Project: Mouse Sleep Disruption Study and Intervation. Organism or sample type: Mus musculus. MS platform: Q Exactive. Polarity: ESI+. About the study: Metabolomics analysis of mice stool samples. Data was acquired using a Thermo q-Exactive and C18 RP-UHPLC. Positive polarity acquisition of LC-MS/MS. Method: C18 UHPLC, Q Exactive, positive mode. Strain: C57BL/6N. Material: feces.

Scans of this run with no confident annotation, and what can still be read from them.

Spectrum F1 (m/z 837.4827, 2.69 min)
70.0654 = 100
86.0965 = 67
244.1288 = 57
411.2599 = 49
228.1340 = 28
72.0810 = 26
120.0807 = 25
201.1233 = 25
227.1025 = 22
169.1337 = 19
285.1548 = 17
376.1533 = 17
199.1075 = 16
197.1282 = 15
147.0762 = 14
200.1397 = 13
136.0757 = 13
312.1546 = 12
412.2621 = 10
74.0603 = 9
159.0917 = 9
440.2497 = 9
By mass alone: 169.1337 C9H17N2O+, 159.0917 C10H11N2+, 147.0762 C5H11N2O3+, 86.0965 C5H12N+, 74.0603 C3H8NO+, 72.0810 C4H10N+, 70.0654 C4H8N+. Often a marker: 86.0965 (leucine or isoleucine immonium), 70.0654 (proline immonium); isomers are possible.

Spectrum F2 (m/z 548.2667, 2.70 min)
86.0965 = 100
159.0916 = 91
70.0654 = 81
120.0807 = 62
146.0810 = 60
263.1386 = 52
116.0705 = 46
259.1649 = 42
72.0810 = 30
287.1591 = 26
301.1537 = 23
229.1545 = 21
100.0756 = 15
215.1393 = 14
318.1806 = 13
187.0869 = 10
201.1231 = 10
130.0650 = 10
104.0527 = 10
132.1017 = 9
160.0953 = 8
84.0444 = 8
By mass alone: 159.0916 C10H11N2+, 146.0810 C6H12NO3+, 130.0650 C9H8N+, 116.0705 C5H10NO2+, 86.0965 C5H12N+, 84.0444 C4H6NO+, 72.0810 C4H10N+, 70.0654 C4H8N+. Often a marker: 159.0916 (tryptophan immonium), 86.0965 (leucine or isoleucine immonium), 70.0654 (proline immonium); isomers are possible.

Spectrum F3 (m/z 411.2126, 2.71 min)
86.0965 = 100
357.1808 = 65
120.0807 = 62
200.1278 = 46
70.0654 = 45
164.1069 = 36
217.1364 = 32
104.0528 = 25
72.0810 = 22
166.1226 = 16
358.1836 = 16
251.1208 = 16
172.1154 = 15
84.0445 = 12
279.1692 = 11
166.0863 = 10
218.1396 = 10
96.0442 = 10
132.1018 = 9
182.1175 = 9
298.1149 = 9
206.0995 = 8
Likely formula C20H30N2O7 ([M+H]+, ion C20H31N2O7+). A better scan would help confirm this.
Peak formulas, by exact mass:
- m/z 70.0654 C4H8N+
- m/z 72.0810 C4H10N+
- m/z 84.0445 C4H6NO+
- m/z 86.0965 C5H12N+
- m/z 96.0442 C5H6NO+
- m/z 132.1018 C6H14NO2+
- m/z 164.1069 C10H14NO+
- m/z 166.0863 C9H12NO2+
- m/z 166.1226 C10H16NO+
- m/z 182.1175 C10H16NO2+
- m/z 200.1278 C10H18NO3+
- m/z 279.1692 C15H23N2O3+
- m/z 357.1808 C20H25N2O4+ (3 H2O lost)

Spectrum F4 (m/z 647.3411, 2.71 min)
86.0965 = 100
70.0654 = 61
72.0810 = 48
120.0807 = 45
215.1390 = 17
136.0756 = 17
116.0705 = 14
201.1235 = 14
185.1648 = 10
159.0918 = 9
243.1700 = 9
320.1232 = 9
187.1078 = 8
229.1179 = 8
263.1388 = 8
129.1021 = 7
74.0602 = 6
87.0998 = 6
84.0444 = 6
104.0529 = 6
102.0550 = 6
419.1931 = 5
Best ion formula, uncertain: C31H47N6O9+. Another ion of the same compound would help confirm this.
Peak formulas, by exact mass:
- m/z 70.0654 C4H8N+
- m/z 72.0810 C4H10N+
- m/z 74.0602 C3H8NO+
- m/z 84.0444 C4H6NO+
- m/z 86.0965 C5H12N+
- m/z 102.0550 C4H8NO2+
- m/z 116.0705 C5H10NO2+
- m/z 159.0918 C10H11N2+
- m/z 185.1648 C10H21N2O+
- m/z 187.1078 C8H15N2O3+
- m/z 201.1235 C9H17N2O3+
- m/z 215.1390 C10H19N2O3+
- m/z 229.1179 C10H17N2O4+
- m/z 243.1700 C12H23N2O3+
- m/z 263.1388 C14H19N2O3+
- m/z 320.1232 C15H18N3O5+
- m/z 419.1931 C20H27N4O6+

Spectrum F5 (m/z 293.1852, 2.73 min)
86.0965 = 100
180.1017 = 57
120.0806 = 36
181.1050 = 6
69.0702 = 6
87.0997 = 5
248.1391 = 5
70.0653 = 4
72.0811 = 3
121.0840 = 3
Tentatively COC(=O)C(Cc1ccccc1)NC(=O)C(N)CC(C)C or a related isomer (C16H24N2O3, [M+H]+).
Structure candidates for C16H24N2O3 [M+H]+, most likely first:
- COC(=O)C(Cc1ccccc1)NC(=O)C(N)CC(C)C (0.69)
- something else (0.31)
Peak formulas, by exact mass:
- m/z 69.0702 C5H9+
- m/z 70.0653 C4H8N+
- m/z 86.0965 C5H12N+
- m/z 180.1017 C10H14NO2+

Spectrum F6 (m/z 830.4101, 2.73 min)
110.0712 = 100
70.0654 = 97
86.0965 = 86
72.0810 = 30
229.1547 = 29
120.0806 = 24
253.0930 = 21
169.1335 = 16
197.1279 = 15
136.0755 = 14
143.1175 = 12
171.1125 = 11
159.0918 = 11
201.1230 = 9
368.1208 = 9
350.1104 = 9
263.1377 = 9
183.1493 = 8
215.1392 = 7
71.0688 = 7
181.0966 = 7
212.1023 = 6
By mass alone: 159.0918 C10H11N2+, 86.0965 C5H12N+, 72.0810 C4H10N+, 70.0654 C4H8N+. Often a marker: 86.0965 (leucine or isoleucine immonium), 70.0654 (proline immonium); isomers are possible.

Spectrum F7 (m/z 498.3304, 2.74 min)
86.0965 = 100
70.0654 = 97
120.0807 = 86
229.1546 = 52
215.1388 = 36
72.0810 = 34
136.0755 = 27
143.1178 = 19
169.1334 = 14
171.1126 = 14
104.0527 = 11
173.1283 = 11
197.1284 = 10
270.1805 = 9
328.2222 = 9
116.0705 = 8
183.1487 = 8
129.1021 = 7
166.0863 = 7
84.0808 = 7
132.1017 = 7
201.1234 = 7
Best ion formula, uncertain: C24H44N5O6+.
Peak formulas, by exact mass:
- m/z 70.0654 C4H8N+
- m/z 72.0810 C4H10N+
- m/z 84.0808 C5H10N+
- m/z 86.0965 C5H12N+
- m/z 116.0705 C5H10NO2+
- m/z 132.1017 C6H14NO2+
- m/z 143.1178 C7H15N2O+
- m/z 166.0863 C9H12NO2+
- m/z 169.1334 C9H17N2O+
- m/z 171.1126 C8H15N2O2+
- m/z 173.1283 C8H17N2O2+
- m/z 183.1487 C10H19N2O+
- m/z 197.1284 C10H17N2O2+
- m/z 201.1234 C9H17N2O3+
- m/z 215.1388 C10H19N2O3+
- m/z 229.1546 C11H21N2O3+
- m/z 270.1805 C13H24N3O3+
- m/z 328.2222 C16H30N3O4+

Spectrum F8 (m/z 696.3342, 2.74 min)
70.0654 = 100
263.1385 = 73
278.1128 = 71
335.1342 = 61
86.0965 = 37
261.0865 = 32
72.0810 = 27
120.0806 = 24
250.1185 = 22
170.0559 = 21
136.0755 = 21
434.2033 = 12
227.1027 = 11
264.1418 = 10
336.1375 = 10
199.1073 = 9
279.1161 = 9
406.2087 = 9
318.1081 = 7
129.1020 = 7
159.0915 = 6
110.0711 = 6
Best ion formula, uncertain: C34H46N7O9+.
Structure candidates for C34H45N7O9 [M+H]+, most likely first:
- CC(C)C(NC(=O)CNC(=O)C(Cc1ccc(O)cc1)NC(=O)C(N)CC(N)=O)C(=O)N1CCCC1C(=O)NC(Cc1ccccc1)C(=O)O (in silico) (0.12)
- something else (0.88)
Peak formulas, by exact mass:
- m/z 70.0654 C4H8N+
- m/z 72.0810 C4H10N+
- m/z 86.0965 C5H12N+
- m/z 110.0711 C5H8N3+
- m/z 159.0915 C10H11N2+
- m/z 170.0559 C6H8N3O3+
- m/z 199.1073 C9H15N2O3+
- m/z 250.1185 C12H16N3O3+
- m/z 261.0865 C13H13N2O4+
- m/z 263.1385 C14H19N2O3+
- m/z 278.1128 C13H16N3O4+
- m/z 434.2033 C20H28N5O6+

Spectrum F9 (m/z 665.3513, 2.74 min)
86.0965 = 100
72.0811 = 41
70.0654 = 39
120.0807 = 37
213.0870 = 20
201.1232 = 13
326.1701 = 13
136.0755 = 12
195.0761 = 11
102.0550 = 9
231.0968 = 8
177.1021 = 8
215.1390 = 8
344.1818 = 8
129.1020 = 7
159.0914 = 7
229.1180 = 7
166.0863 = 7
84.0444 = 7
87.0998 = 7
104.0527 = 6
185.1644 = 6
Best ion formula, uncertain: C31H49N6O10+.
Peak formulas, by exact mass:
- m/z 70.0654 C4H8N+
- m/z 72.0811 C4H10N+
- m/z 84.0444 C4H6NO+
- m/z 86.0965 C5H12N+
- m/z 102.0550 C4H8NO2+
- m/z 159.0914 C10H11N2+
- m/z 166.0863 C9H12NO2+
- m/z 177.1021 C10H13N2O+
- m/z 185.1644 C10H21N2O+
- m/z 195.0761 C9H11N2O3+
- m/z 201.1232 C9H17N2O3+
- m/z 215.1390 C10H19N2O3+
- m/z 229.1180 C10H17N2O4+
- m/z 231.0968 C9H15N2O5+
- m/z 326.1701 C15H24N3O5+
- m/z 344.1818 C15H26N3O6+

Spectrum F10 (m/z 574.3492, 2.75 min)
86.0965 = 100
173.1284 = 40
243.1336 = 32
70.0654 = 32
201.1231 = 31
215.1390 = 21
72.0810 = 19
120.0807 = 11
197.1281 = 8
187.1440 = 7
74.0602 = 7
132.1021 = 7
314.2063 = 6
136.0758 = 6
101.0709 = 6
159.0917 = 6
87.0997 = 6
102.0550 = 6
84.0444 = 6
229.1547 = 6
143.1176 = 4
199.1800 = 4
By mass alone: 159.0917 C10H11N2+, 132.1021 C6H14NO2+, 102.0550 C4H8NO2+, 101.0709 C4H9N2O+, 86.0965 C5H12N+, 84.0444 C4H6NO+, 74.0602 C3H8NO+, 72.0810 C4H10N+, 70.0654 C4H8N+. Often a marker: 86.0965 (leucine or isoleucine immonium), 70.0654 (proline immonium); isomers are possible.

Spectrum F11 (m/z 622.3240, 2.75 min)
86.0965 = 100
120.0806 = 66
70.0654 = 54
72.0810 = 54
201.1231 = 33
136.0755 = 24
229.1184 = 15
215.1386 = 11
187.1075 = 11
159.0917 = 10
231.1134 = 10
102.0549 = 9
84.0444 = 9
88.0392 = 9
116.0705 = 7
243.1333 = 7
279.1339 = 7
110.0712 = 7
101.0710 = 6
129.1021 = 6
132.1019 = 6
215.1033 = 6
By mass alone: 159.0917 C10H11N2+, 116.0705 C5H10NO2+, 102.0549 C4H8NO2+, 101.0710 C4H9N2O+, 88.0392 C3H6NO2+, 86.0965 C5H12N+, 84.0444 C4H6NO+, 72.0810 C4H10N+, 70.0654 C4H8N+. Often a marker: 86.0965 (leucine or isoleucine immonium), 70.0654 (proline immonium); isomers are possible.

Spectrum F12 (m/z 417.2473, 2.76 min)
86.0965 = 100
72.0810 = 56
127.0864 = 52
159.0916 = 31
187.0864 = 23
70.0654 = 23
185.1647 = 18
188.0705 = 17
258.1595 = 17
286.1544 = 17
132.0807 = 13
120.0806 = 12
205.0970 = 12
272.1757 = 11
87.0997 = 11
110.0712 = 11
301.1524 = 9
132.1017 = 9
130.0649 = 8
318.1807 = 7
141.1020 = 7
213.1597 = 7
Tentatively CC(C)CC(NC(=O)C(N)C(C)C)C(=O)NC(Cc1c[nH]c2ccccc12)C(=O)O or a related isomer (C22H32N4O4, [M+H]+). Likely class: Polypeptides.
Structure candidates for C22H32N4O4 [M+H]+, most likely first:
- CC(C)CC(NC(=O)C(N)C(C)C)C(=O)NC(Cc1c[nH]c2ccccc12)C(=O)O (0.14)
- CCC(C)C(NC(=O)C(N)C(C)C)C(=O)NC(Cc1c[nH]c2ccccc12)C(=O)O (0.05)
- something else (0.81)
Peak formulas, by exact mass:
- m/z 70.0654 C4H8N+
- m/z 72.0810 C4H10N+
- m/z 86.0965 C5H12N+
- m/z 110.0712 C5H8N3+
- m/z 127.0864 C6H11N2O+
- m/z 130.0649 C9H8N+
- m/z 132.0807 C9H10N+
- m/z 132.1017 C6H14NO2+
- m/z 141.1020 C7H13N2O+
- m/z 159.0916 C10H11N2+
- m/z 185.1647 C10H21N2O+
- m/z 187.0864 C11H11N2O+
- m/z 188.0705 C11H10NO2+
- m/z 205.0970 C11H13N2O2+
- m/z 213.1597 C11H21N2O2+
- m/z 258.1595 C15H20N3O+
- m/z 272.1757 C16H22N3O+
- m/z 286.1544 C16H20N3O2+
- m/z 318.1807 C17H24N3O3+ (C5H9NO lost)

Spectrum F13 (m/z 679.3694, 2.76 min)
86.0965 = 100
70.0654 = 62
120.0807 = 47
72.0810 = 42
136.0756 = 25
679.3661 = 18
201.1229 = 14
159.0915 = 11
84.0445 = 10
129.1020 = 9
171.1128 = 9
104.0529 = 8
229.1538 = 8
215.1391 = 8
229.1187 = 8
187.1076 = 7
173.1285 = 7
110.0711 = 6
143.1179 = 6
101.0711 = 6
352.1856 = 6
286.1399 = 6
By mass alone: 159.0915 C10H11N2+, 101.0711 C4H9N2O+, 86.0965 C5H12N+, 84.0445 C4H6NO+, 72.0810 C4H10N+, 70.0654 C4H8N+. Often a marker: 86.0965 (leucine or isoleucine immonium), 70.0654 (proline immonium); isomers are possible.

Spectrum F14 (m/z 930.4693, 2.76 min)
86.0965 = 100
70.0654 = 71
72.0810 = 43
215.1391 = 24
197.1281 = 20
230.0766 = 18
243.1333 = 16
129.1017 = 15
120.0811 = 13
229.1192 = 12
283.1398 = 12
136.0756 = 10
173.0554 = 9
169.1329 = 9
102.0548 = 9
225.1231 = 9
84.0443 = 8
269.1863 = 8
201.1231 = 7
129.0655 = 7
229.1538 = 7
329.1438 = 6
Best ion formula, uncertain: C47H64N9O11+.
Peak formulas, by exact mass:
- m/z 70.0654 C4H8N+
- m/z 72.0810 C4H10N+
- m/z 84.0443 C4H6NO+
- m/z 86.0965 C5H12N+
- m/z 102.0548 C4H8NO2+
- m/z 129.0655 C5H9N2O2+
- m/z 169.1329 C9H17N2O+
- m/z 173.0554 C6H9N2O4+
- m/z 197.1281 C10H17N2O2+
- m/z 201.1231 C9H17N2O3+
- m/z 215.1391 C10H19N2O3+
- m/z 225.1231 C11H17N2O3+
- m/z 229.1538 C11H21N2O3+
- m/z 230.0766 C8H12N3O5+
- m/z 243.1333 C11H19N2O4+
- m/z 269.1863 C14H25N2O3+

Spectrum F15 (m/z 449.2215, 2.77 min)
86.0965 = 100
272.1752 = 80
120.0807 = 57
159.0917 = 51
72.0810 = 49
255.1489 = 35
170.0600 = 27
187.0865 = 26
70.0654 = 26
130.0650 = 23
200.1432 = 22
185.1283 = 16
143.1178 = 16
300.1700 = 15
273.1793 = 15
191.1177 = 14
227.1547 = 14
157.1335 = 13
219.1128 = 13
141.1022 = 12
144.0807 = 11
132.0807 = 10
Tentatively CSCCC(NC(=O)C(Cc1c[nH]c2ccccc12)NC(=O)C(N)CC(C)C)C(=O)O or a related isomer (C22H32N4O4S, [M+H]+).
Peak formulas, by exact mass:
- m/z 70.0654 C4H8N+
- m/z 72.0810 C4H10N+
- m/z 86.0965 C5H12N+
- m/z 130.0650 C9H8N+
- m/z 132.0807 C9H10N+
- m/z 141.1022 C7H13N2O+
- m/z 143.1178 C7H15N2O+
- m/z 144.0807 C10H10N+
- m/z 157.1335 C8H17N2O+
- m/z 159.0917 C10H11N2+
- m/z 185.1283 C9H17N2O2+
- m/z 187.0865 C11H11N2O+
- m/z 191.1177 C11H15N2O+
- m/z 200.1432 C14H18N+
- m/z 219.1128 C12H15N2O2+
- m/z 227.1547 C15H19N2+
- m/z 272.1752 C16H22N3O+
- m/z 300.1700 C17H22N3O2+

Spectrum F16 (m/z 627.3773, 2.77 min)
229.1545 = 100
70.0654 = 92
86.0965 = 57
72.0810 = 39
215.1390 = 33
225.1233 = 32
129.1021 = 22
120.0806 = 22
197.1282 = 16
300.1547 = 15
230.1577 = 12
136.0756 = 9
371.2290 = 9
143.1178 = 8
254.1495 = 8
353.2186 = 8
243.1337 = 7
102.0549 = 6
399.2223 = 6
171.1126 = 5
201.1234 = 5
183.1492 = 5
By mass alone: 102.0549 C4H8NO2+, 86.0965 C5H12N+, 72.0810 C4H10N+, 70.0654 C4H8N+. Often a marker: 86.0965 (leucine or isoleucine immonium), 70.0654 (proline immonium); isomers are possible.

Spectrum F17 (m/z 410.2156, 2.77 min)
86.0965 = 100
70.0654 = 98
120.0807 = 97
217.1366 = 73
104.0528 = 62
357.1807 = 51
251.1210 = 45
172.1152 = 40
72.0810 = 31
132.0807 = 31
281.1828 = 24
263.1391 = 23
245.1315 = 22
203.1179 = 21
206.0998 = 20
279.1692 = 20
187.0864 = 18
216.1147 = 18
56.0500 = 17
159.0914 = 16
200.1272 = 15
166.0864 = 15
By mass alone: 159.0914 C10H11N2+, 132.0807 C9H10N+, 86.0965 C5H12N+, 72.0810 C4H10N+, 70.0654 C4H8N+, 56.0500 C3H6N+. Often a marker: 159.0914 (tryptophan immonium), 86.0965 (leucine or isoleucine immonium), 70.0654 (proline immonium); isomers are possible.

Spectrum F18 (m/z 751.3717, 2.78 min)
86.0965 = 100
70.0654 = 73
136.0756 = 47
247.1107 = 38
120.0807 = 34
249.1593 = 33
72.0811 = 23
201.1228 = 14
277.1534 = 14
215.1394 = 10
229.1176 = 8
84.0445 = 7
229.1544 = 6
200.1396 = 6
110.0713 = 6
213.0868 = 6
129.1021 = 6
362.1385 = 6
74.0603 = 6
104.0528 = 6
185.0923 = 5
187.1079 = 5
By mass alone: 86.0965 C5H12N+, 84.0445 C4H6NO+, 74.0603 C3H8NO+, 72.0811 C4H10N+, 70.0654 C4H8N+. Often a marker: 86.0965 (leucine or isoleucine immonium), 70.0654 (proline immonium); isomers are possible.

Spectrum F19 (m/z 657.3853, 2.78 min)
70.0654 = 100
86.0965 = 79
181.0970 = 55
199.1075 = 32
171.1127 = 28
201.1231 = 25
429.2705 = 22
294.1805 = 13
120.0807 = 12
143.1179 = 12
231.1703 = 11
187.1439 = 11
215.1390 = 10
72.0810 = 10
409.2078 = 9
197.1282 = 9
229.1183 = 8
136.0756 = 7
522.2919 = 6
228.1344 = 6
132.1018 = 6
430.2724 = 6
By mass alone: 86.0965 C5H12N+, 72.0810 C4H10N+, 70.0654 C4H8N+. Often a marker: 86.0965 (leucine or isoleucine immonium), 70.0654 (proline immonium); isomers are possible.

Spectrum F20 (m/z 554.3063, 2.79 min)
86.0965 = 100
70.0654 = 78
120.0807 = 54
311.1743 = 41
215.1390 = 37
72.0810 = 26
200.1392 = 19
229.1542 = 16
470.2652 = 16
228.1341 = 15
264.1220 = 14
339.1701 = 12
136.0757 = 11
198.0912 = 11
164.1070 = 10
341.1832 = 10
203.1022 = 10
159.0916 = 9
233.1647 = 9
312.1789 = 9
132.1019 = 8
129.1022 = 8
By mass alone: 159.0916 C10H11N2+, 86.0965 C5H12N+, 72.0810 C4H10N+, 70.0654 C4H8N+. Often a marker: 86.0965 (leucine or isoleucine immonium), 70.0654 (proline immonium); isomers are possible. Ranked ion formulas (unconfirmed): C27H44N3O9+ (score 0.08, explains 96%).

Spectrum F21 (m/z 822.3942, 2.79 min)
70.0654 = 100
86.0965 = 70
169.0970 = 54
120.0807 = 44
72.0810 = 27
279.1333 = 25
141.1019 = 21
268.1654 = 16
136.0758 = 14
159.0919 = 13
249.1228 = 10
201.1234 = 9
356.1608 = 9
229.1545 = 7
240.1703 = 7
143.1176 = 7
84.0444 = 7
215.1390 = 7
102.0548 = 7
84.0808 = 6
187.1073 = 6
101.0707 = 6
By mass alone: 159.0919 C10H11N2+, 102.0548 C4H8NO2+, 101.0707 C4H9N2O+, 86.0965 C5H12N+, 84.0808 C5H10N+, 84.0444 C4H6NO+, 72.0810 C4H10N+, 70.0654 C4H8N+. Often a marker: 86.0965 (leucine or isoleucine immonium), 70.0654 (proline immonium); isomers are possible.

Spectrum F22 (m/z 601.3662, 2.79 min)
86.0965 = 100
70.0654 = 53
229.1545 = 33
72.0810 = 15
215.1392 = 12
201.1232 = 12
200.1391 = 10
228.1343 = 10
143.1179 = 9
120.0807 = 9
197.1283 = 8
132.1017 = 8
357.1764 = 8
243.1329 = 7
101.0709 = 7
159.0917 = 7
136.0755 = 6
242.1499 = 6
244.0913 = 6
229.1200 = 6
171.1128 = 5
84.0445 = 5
By mass alone: 159.0917 C10H11N2+, 101.0709 C4H9N2O+, 86.0965 C5H12N+, 84.0445 C4H6NO+, 72.0810 C4H10N+, 70.0654 C4H8N+. Often a marker: 86.0965 (leucine or isoleucine immonium), 70.0654 (proline immonium); isomers are possible.
